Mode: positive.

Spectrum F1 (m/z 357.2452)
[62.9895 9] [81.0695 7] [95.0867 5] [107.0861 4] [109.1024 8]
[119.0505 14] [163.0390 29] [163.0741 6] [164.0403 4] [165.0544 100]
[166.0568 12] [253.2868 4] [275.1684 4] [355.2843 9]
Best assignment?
Fragments with one fitting formula: 81.0695 C6H9+. No confident formula. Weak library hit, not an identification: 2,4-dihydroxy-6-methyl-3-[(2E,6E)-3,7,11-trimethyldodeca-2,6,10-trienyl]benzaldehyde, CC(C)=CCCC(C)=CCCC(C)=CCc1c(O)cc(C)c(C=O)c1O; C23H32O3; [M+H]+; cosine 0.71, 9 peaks. RT = 10.2 min

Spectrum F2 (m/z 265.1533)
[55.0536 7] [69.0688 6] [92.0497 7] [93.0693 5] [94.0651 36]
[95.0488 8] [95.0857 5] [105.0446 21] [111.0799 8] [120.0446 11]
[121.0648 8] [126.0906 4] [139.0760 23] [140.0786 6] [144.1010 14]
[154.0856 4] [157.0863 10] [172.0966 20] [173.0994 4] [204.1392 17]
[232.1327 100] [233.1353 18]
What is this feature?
Fragments with one fitting formula: 157.0863 C8H13O3+, 139.0760 C8H11O2+, 105.0446 C6H5N2+, 94.0651 C6H8N+, 93.0693 C7H9+, 92.0497 C6H6N+, 69.0688 C5H9+, 55.0536 C4H7+. No confident formula. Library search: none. RT = 10.3 min

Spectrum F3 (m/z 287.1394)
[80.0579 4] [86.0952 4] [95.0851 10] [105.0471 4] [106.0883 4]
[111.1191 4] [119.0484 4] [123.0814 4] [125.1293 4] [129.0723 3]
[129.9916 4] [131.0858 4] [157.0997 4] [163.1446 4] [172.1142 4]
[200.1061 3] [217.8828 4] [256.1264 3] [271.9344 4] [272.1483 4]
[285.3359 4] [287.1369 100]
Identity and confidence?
Tentatively Vorinostat, O=C(CCCCCCC(=O)Nc1ccccc1)NO (C14H20N2O3, [M+Na]+). RT = 10.3 min

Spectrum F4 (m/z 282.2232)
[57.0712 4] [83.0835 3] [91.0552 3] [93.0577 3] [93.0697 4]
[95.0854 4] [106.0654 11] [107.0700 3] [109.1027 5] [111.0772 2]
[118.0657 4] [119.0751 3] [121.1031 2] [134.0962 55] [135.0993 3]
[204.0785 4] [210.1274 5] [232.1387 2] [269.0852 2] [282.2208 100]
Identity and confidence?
Tentatively DBDPA, CC(C)(C)c1ccc(Nc2ccc(C(C)(C)C)cc2)cc1 (C20H27N, [M+H]+). Class: Benzene and substituted derivatives. (p = 0.56). RT = 10.3 min.
Peaks: 93.0697 C7H9+ (loss of C13H19N) | 95.0854 C7H11+ (loss of C13H17N) | 106.0654 C7H8N+ (loss of C13H20) | 118.0657 C8H8N+ (loss of C12H20) | 134.0962 C9H12N+ (loss of C11H16) | 210.1274 C15H16N+ (loss of C5H12) | 282.2208 C20H28N+ (precursor)
Candidates for C20H27N [M+H]+, with the chance of each: 56% DBDPA, CC(C)(C)c1ccc(Nc2ccc(C(C)(C)C)cc2)cc1 | 11% N-phenyl-4-(2,4,4-trimethylpentan-2-yl)aniline, CC(C)(C)CC(C)(C)c1ccc(Nc2ccccc2)cc1 | 33% other

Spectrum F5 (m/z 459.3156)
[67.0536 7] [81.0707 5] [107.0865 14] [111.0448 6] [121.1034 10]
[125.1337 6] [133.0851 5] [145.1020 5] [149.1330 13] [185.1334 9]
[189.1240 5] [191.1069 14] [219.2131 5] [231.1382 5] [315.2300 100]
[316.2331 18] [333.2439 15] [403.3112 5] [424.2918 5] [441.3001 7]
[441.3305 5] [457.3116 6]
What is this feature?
Ion formula probably C28H43O5+. (p = 0.81). RT = 10.3 min.
Peaks: 67.0536 C5H7+ | 81.0707 C6H9+ | 111.0448 C6H7O2+ | 149.1330 C11H17+ | 191.1069 C12H15O2+ | 231.1382 C15H19O2+ | 315.2300 C21H31O2+ (loss of C7H12O3) | 333.2439 C21H33O3+ (loss of C7H10O2) | 441.3001 C28H41O4+ (loss of H2O)
Candidates for C28H42O5 [M+H]+, with the chance of each: 10% Chaxine B, CC(C)C(C)C=CC(C)C1CCC2C(=CC(=O)OC3(C)CCC(O)CC3=O)C(=O)CCC21C | 4% CC(C)C(C)C=CC(C)C1CCC2C(=CC(=O)OC3CCC(C)(O)C(=O)C3)C(=O)CCC21C | 86% other

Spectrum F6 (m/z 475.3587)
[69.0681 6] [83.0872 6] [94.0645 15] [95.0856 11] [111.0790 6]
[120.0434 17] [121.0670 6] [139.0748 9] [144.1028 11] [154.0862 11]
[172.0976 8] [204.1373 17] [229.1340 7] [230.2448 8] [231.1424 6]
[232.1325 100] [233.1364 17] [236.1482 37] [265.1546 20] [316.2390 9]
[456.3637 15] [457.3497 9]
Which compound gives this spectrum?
Fragments with one fitting formula: 95.0856 C7H11+, 94.0645 C6H8N+. No confident formula. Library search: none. RT = 10.3 min

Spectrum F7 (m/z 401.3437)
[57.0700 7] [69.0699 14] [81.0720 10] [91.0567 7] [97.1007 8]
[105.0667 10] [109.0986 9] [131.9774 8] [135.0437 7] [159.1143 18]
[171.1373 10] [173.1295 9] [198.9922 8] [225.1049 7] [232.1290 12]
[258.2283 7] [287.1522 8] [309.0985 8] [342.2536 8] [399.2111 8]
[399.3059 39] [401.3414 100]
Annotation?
Fragments with one fitting formula: 97.1007 C7H13+, 69.0699 C5H9+, 57.0700 C4H9+. No confident formula. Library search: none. RT = 10.4 min

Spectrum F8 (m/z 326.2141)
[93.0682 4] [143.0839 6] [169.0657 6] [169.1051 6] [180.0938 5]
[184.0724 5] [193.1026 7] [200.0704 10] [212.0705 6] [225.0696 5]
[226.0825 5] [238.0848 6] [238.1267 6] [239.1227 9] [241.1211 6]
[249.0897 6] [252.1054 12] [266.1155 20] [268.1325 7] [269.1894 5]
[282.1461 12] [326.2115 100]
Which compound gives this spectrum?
Ion formula probably C21H28NO2+. This scan alone may not settle the call. RT = 10.5 min

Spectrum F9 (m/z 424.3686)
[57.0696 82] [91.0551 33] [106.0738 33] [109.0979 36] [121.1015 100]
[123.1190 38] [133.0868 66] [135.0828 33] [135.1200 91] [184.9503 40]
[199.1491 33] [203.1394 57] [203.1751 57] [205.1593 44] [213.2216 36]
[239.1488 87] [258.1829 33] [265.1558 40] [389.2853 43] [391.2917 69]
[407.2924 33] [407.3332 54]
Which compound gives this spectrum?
[M+NH4]+ of C22H46O6; a weak lead is Laureth-5, CCCCCCCCCCCCOCCOCCOCCOCCOCCO or something close to it. RT = 10.7 min

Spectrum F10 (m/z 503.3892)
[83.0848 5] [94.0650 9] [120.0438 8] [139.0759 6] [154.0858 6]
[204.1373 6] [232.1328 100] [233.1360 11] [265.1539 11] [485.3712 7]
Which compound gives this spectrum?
C30H51N2O4+; most likely C30H50N2O4 as [M+H]+. No structure assigned. (p = 0.80). RT = 10.8 min.
Peaks: 83.0848 C6H11+ | 94.0650 C6H8N+ | 120.0438 C7H6NO+ | 139.0759 C8H11O2+ | 154.0858 C8H12NO2+ | 204.1373 C13H18NO+ | 232.1328 C14H18NO2+ | 265.1539 C14H21N2O3+ | 485.3712 C30H49N2O3+ (loss of H2O)

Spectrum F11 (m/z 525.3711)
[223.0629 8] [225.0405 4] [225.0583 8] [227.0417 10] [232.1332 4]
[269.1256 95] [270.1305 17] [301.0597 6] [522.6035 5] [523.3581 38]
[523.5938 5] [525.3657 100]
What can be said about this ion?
C30H50N2NaO4+; most likely C30H50N2O4 as [M+Na]+. No structure assigned. Another ion of the same compound would help confirm this. (p = 0.75). RT = 10.9 min.
Peaks: 227.0417 C10H8N2NaO3+ | 232.1332 C14H18NO2+ | 269.1256 C14H18N2NaO2+ | 525.3657 C30H50N2NaO4+ (precursor)

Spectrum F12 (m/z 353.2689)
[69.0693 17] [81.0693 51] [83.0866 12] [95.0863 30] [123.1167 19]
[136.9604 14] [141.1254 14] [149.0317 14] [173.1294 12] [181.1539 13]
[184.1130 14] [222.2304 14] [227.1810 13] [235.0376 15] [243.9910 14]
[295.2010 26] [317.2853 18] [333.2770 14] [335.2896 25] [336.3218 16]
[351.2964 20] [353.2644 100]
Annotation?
Fragments with one fitting formula: 123.1167 C9H15+, 95.0863 C7H11+, 81.0693 C6H9+, 69.0693 C5H9+. No confident formula. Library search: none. RT = 10.9 min

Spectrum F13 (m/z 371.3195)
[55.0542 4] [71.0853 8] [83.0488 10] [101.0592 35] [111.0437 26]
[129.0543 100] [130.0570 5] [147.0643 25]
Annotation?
Likely Di(2-ethylhexyl) adipate, CCCCC(CC)COC(=O)CCCCC(=O)OCC(CC)CCCC (C22H42O4, [M+H]+). Class: Fatty Acyls. (p = 0.88). RT = 11.0 min.
Peaks: 55.0542 C4H7+ | 71.0853 C5H11+ | 83.0488 C5H7O+ | 101.0592 C5H9O2+ | 111.0437 C6H7O2+ | 129.0543 C6H9O3+ | 147.0643 C6H11O4+
Candidates for C22H42O4 [M+H]+, with the chance of each: 88% Di(2-ethylhexyl) adipate, CCCCC(CC)COC(=O)CCCCC(=O)OCC(CC)CCCC | 12% other

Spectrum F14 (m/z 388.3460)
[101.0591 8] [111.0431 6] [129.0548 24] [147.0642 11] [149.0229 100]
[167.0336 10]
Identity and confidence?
The ion is C22H46NO4+. RT = 11.1 min

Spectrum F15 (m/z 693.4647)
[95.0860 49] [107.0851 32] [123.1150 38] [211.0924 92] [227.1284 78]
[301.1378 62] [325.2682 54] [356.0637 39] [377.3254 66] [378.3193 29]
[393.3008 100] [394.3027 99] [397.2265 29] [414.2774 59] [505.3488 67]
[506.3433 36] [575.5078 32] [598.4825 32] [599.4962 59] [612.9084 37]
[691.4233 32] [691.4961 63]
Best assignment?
Ion formula probably C37H66NaO10+. RT = 11.1 min.
Peaks: 95.0860 C7H11+ | 107.0851 C8H11+ | 211.0924 C9H16NaO4+ | 227.1284 C12H19O4+ | 377.3254 C21H45O5+ | 393.3008 C24H41O4+

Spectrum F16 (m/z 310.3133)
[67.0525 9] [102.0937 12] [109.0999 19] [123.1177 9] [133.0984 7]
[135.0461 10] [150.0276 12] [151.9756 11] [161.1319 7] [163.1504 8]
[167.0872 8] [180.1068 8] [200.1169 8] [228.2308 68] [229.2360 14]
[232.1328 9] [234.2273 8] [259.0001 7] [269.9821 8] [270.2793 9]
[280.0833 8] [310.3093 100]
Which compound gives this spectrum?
C20H40NO+; most likely C20H39NO as [M+H]+. No structure assigned. RT = 11.1 min

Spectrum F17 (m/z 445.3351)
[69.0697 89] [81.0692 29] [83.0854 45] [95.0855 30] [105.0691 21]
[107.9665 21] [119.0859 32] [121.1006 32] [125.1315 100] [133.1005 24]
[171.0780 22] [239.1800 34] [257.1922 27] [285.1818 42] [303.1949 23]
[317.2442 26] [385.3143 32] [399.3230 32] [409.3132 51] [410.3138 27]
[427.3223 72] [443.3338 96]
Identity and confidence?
C28H45O4+; most likely C28H44O4 as [M+H]+. No structure assigned. (p = 0.84). RT = 11.2 min.
Peaks: 69.0697 C5H9+ | 81.0692 C6H9+ | 83.0854 C6H11+ | 95.0855 C7H11+ | 105.0691 C8H9+ | 119.0859 C9H11+ | 121.1006 C9H13+ | 125.1315 C9H17+ | 133.1005 C10H13+ | 239.1800 C18H23+ | 303.1949 C19H27O3+ (loss of C9H18O) | 399.3230 C27H43O2+ (loss of CH2O2) | 427.3223 C28H43O3+ (loss of H2O)
Candidates for C28H44O4 [M+H]+, with the chance of each: 7% CC(C)C(C)C=CC(C)C1CCC2C1(C)CCC1C23OOC2(C=C3O)CC(O)CCC12C | 6% CC(C)C(C)C=CC(C)C1CCC2C1(C)CCC1C23OOC2(CC(O)CCC12C)C1OC13 | 87% other

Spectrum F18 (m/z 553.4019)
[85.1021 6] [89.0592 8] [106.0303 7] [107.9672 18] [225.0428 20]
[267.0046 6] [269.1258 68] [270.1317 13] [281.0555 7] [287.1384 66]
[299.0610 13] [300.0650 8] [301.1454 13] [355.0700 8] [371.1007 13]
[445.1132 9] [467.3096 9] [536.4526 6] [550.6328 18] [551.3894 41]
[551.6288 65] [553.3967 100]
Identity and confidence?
Fragments with one fitting formula: 89.0592 C4H9O2+, 85.1021 C6H13+. No confident formula. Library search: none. RT = 11.3 min

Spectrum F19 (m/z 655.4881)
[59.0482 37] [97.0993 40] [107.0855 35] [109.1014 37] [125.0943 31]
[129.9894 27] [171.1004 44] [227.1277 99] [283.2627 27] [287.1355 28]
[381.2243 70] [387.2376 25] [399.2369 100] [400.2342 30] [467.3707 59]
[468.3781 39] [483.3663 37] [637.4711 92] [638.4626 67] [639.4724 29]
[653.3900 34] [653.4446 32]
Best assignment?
Ion formula probably C37H67O9+. RT = 11.5 min.
Peaks: 59.0482 C3H7O+ | 107.0855 C8H11+ | 109.1014 C8H13+ | 129.9894 C4H2O5+• | 171.1004 C9H15O3+ | 227.1277 C12H19O4+ | 283.2627 C18H35O2+ | 381.2243 C21H33O6+ | 387.2376 C20H35O7+ | 399.2369 C21H35O7+ | 467.3707 C28H51O5+ (loss of C9H16O4) | 483.3663 C28H51O6+ (loss of C9H16O3)

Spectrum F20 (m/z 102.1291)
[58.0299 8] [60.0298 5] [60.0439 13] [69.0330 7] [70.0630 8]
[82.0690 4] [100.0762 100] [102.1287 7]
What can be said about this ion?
Ion formula probably C6H16N+. Some main peaks are unassigned, so the spectrum may be mixed. RT = 11.6 min

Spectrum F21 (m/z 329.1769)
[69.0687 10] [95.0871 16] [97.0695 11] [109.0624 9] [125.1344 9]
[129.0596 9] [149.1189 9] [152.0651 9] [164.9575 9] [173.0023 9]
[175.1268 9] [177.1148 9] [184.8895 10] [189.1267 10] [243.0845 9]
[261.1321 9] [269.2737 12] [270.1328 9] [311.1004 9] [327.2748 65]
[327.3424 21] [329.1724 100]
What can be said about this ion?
Fragments with one fitting formula: 69.0687 C5H9+. No confident formula. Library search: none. RT = 11.7 min

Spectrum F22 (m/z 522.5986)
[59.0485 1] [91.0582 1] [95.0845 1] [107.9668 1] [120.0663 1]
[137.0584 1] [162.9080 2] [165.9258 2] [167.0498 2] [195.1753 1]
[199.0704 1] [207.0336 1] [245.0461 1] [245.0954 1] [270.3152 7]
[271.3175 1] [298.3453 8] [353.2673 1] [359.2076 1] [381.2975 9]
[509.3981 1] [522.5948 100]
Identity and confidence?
Fragments with one fitting formula: 59.0485 C3H7O+. No confident formula. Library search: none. RT = 11.7 min

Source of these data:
MS platform: Xevo G2 Q-Tof
Sample: treatment: SAHA (HDAC inhibitor); run type: medium control
Data set: Stachybotrys at
Keywords: spirolactans
